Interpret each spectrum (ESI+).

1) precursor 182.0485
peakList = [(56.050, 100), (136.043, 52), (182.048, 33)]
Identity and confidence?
[M+H]+ of C5H11NO4S; probably methionine sulfone, CS(=O)(=O)CCC(N)C(=O)O or a near isomer. Class: Carboxylic acids and derivatives. RT = 2.6 min.
Chance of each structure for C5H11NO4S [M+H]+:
- methionine sulfone, CS(=O)(=O)CCC(N)C(=O)O 43%
- something else 57%
Peak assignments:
- 56.050 C3H6N+
- 136.043 C4H10NO2S+ (loss of CH2O2)
- 182.048 C5H12NO4S+ (precursor)

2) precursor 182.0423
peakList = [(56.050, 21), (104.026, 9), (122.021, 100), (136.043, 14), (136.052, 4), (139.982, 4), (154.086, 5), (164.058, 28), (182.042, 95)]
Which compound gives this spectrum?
Best ion formula, uncertain: C6H9NNaO4+. This ion alone may not settle the call. RT = 2.6 min.
Peak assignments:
- 56.050 C3H6N+
- 122.021 C4H5NNaO2+ (loss of C2H4O2)
- 182.042 C6H9NNaO4+ (precursor)

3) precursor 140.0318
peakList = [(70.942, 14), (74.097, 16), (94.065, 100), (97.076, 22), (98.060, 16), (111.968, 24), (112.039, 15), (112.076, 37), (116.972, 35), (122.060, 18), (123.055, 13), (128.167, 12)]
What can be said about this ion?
Composition C4H7NNaO3+; not identified further. This ion alone may not settle the call. RT = 2.6 min

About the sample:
Species: Homo sapiens
Method: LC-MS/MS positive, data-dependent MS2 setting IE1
Material: serum
Dataset: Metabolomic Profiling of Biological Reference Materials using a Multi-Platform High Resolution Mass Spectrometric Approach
Keywords: Metabolomics, Biofluid
